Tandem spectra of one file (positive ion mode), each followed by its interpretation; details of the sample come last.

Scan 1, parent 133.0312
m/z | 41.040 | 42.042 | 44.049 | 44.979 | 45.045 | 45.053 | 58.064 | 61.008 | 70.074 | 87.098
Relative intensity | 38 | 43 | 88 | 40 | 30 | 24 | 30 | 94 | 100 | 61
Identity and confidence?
Ion formula C5H9O2S+; adduct and structure open. This scan alone may not settle the call. Some main peaks are unassigned, so the spectrum may be mixed. Retention time: 4.5 min.

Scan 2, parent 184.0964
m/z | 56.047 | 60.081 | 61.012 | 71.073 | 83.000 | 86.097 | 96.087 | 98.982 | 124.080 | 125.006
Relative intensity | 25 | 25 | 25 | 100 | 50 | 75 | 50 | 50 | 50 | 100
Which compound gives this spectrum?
Tentative composition C9H14NO3+. Another ion of the same compound would help confirm this. Some main peaks are unassigned, so the spectrum may be mixed. Retention time: 4.5 min.

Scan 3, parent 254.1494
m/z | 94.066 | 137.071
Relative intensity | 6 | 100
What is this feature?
Tentative composition C12H20N3O3+. Retention time: 4.5 min.
Peak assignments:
  94.066 = C6H8N+ (loss of C6H12N2O3)
  137.071 = C7H9N2O+ (loss of C5H11NO2)

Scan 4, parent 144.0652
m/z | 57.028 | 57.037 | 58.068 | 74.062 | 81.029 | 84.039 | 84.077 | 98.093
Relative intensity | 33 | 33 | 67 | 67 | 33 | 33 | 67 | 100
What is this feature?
Tentative composition C6H10NO3+. This scan alone may not settle the call. Some main peaks are unassigned, so the spectrum may be mixed. Retention time: 4.6 min.

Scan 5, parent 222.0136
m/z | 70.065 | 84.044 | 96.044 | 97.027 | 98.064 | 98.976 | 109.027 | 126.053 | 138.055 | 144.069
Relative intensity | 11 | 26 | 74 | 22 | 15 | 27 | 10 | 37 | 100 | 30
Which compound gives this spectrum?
By mass alone: 70.065 C4H8N+. No formula scored well. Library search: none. The spectrum may be mixed. Retention time: 4.6 min.

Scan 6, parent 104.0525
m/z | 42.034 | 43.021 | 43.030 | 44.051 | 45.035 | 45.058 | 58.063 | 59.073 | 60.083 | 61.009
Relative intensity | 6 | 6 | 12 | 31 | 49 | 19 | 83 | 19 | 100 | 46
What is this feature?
Tentative composition C4H10NS+. This spectrum alone may not be enough to confirm it. Some main peaks are unassigned, so the spectrum may be mixed. Retention time: 4.6 min.

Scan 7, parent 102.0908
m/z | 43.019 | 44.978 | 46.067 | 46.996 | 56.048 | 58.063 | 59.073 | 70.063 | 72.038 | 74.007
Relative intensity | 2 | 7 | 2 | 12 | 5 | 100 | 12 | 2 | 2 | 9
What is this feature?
Ion formula C5H12NO+; adduct and structure open. Another ion of the same compound would help confirm this. Some main peaks are unassigned, so the spectrum may be mixed. Retention time: 4.6 min.

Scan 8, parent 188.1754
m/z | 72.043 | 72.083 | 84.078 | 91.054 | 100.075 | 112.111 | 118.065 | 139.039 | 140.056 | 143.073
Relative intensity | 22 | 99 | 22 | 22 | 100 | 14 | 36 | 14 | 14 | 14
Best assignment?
Ion C9H22N3O+, likely [M+H]+ of C9H21N3O; structure open. Some main peaks are unassigned, so the spectrum may be mixed. The spectrum may be mixed. Retention time: 4.6 min.

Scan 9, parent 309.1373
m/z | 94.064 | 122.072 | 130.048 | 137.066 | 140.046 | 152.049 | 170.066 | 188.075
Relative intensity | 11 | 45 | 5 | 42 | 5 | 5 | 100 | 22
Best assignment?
Tentative composition C14H21N4O2S+. Some main peaks are unassigned, so the spectrum may be mixed. Retention time: 4.6 min.

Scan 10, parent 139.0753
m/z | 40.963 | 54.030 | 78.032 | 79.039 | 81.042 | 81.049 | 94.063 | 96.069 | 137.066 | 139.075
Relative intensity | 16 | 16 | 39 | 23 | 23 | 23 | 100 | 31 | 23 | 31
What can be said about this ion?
Precursor loses HNCO to 96.069. No formula scored well. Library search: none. The spectrum may be mixed. Retention time: 4.6 min.

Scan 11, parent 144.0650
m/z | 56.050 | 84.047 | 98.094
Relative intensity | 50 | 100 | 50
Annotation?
Tentative composition C6H10NO3+. Some main peaks are unassigned, so the spectrum may be mixed. Retention time: 4.6 min.

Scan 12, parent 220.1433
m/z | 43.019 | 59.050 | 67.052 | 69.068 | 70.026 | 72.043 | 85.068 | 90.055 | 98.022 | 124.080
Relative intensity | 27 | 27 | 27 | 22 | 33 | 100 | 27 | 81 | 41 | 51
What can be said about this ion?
By mass alone: 69.068 C5H9+, 59.050 C3H7O+, 43.019 C2H3O+. No formula scored well. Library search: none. The spectrum may be mixed. Retention time: 4.6 min.

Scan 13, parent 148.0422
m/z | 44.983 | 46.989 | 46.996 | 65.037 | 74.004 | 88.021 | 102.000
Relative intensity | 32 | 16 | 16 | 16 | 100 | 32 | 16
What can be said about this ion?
Ion C5H10NO2S+, likely [M+H]+ of C5H9NO2S; structure open. Retention time: 4.6 min.

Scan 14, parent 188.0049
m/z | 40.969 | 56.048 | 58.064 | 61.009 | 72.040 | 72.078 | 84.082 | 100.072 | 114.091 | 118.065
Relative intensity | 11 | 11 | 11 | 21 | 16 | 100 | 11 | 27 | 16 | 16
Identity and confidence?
No formula scored well. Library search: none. The spectrum may be mixed. Retention time: 4.6 min.

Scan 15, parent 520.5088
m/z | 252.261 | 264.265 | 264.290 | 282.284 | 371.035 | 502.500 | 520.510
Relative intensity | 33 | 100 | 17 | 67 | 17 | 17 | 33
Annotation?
Tentative composition C34H66NO2+. This scan alone may not settle the call. Some main peaks are unassigned, so the spectrum may be mixed. Retention time: 4.6 min.

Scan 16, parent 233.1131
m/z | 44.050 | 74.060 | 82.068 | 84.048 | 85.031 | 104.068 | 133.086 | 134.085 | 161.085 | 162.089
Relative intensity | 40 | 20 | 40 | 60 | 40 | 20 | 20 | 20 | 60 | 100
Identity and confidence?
By mass alone: 74.060 C3H8NO+, 44.050 C2H6N+. No formula scored well. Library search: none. The spectrum may be mixed. Retention time: 4.6 min.

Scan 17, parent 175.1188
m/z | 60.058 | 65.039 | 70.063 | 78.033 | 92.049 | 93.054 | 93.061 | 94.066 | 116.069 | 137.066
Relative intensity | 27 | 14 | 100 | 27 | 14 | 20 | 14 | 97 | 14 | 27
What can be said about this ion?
Tentative composition C6H15N4O2+. Retention time: 4.7 min.

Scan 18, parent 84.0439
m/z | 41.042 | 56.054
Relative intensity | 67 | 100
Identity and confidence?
Ion formula C4H6NO+; adduct and structure open. Possibly formed in the source. Some main peaks are unassigned, so the spectrum may be mixed. Retention time: 4.7 min.

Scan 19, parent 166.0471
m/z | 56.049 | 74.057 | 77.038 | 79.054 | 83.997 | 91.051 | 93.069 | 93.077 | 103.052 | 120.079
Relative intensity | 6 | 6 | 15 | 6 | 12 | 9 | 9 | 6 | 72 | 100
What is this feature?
Tentative composition C6H9NNaO3+. Another ion of the same compound would help confirm this. Some main peaks are unassigned, so the spectrum may be mixed. The spectrum may be mixed. Retention time: 4.7 min.

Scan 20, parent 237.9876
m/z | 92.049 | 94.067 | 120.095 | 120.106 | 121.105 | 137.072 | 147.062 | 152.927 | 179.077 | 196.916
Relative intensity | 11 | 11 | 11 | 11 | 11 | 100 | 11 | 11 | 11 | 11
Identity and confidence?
Reads as inorganic or metal-containing ion. This scan alone may not settle the call. Retention time: 4.7 min.

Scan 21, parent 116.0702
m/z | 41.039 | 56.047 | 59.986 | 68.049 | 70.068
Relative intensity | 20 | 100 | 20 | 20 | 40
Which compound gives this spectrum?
Ion formula C5H10NO2+; adduct and structure open. This scan alone may not settle the call. Some main peaks are unassigned, so the spectrum may be mixed. Retention time: 4.7 min.

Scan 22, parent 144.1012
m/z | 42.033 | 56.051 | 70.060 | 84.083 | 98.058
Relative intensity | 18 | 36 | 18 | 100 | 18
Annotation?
Ion formula C7H14NO2+; adduct and structure open. Some main peaks are unassigned, so the spectrum may be mixed. Retention time: 4.7 min.

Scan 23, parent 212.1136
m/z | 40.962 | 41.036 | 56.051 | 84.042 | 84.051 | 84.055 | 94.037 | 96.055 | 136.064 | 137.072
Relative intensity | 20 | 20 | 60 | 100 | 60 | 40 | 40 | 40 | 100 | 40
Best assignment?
By mass alone: 56.051 C3H6N+. No formula scored well. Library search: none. Retention time: 4.7 min.

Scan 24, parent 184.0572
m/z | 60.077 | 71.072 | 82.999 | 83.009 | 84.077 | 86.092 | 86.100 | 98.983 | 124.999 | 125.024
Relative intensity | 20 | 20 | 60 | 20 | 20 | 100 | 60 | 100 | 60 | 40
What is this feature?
Ion formula C6H11NNaO4+; adduct and structure open. Another ion of the same compound would help confirm this. Some main peaks are unassigned, so the spectrum may be mixed. Retention time: 4.7 min.

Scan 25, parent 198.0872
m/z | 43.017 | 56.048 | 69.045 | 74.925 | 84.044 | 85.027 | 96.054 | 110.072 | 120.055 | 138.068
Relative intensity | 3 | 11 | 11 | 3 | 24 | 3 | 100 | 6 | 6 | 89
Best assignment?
Ion C8H12N3O3+, likely [M+H]+ of C8H11N3O3; structure open. Retention time: 4.7 min.

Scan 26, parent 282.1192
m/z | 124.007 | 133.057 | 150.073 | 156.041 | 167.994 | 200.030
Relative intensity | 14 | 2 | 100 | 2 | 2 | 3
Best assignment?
Ion formula C11H16N5O4+; adduct and structure open. This scan alone may not settle the call. Some main peaks are unassigned, so the spectrum may be mixed. Retention time: 4.7 min.

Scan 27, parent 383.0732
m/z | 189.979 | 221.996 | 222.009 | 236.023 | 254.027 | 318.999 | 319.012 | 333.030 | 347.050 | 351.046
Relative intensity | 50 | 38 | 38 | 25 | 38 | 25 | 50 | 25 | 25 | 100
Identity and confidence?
Precursor loses CH4O to 351.046, 2 H2O to 347.050. No formula scored well. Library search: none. Retention time: 4.7 min.

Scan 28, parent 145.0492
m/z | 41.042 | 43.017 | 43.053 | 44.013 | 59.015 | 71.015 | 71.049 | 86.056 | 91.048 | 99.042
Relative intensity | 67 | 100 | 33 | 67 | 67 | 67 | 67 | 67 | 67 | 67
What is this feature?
Ion formula C6H9O4+; adduct and structure open. Some main peaks are unassigned, so the spectrum may be mixed. Retention time: 4.7 min.

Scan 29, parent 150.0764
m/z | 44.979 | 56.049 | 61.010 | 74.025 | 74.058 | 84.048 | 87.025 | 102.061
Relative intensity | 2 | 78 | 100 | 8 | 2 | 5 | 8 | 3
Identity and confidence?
Ion C5H12NO4+, likely [M+H]+ of C5H11NO4; structure open. Some main peaks are unassigned, so the spectrum may be mixed. Retention time: 4.7 min.

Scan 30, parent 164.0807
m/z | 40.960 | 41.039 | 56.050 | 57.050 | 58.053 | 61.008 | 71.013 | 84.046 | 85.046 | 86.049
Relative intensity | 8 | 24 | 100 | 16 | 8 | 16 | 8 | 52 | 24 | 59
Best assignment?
Tentative composition C6H12NO4+. What was isolated is the M+2 isotope of that ion. Retention time: 4.7 min.

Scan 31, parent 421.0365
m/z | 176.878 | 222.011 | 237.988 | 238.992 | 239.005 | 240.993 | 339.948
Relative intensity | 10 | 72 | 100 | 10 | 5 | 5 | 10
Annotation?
Candidate ion formulas, none certain: C14H17N2O9S2+, score 0.11. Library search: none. Retention time: 4.7 min.

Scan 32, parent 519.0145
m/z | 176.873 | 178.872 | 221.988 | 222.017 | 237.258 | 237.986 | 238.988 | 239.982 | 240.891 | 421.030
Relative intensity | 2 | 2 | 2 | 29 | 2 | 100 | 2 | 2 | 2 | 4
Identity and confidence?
Reads as inorganic or metal-containing ion. Retention time: 4.7 min.

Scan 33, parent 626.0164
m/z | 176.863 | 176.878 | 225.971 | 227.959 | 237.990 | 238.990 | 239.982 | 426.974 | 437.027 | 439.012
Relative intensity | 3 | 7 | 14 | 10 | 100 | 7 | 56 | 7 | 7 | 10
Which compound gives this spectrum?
Reads as inorganic or metal-containing ion. This scan alone may not settle the call. Retention time: 4.8 min.

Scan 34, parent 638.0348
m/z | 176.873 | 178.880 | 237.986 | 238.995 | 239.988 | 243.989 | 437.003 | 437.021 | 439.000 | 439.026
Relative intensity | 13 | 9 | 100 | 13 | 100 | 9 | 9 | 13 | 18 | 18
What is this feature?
Reads as inorganic or metal-containing ion. Retention time: 4.8 min.

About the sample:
Organism or sample type: Homo sapiens
Mass spectrometer: ABI Sciex 6600 TripleTOF
Strain: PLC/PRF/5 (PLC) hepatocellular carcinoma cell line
Genotype: circLARP2 knockout
Material: Cultured cells
Sample: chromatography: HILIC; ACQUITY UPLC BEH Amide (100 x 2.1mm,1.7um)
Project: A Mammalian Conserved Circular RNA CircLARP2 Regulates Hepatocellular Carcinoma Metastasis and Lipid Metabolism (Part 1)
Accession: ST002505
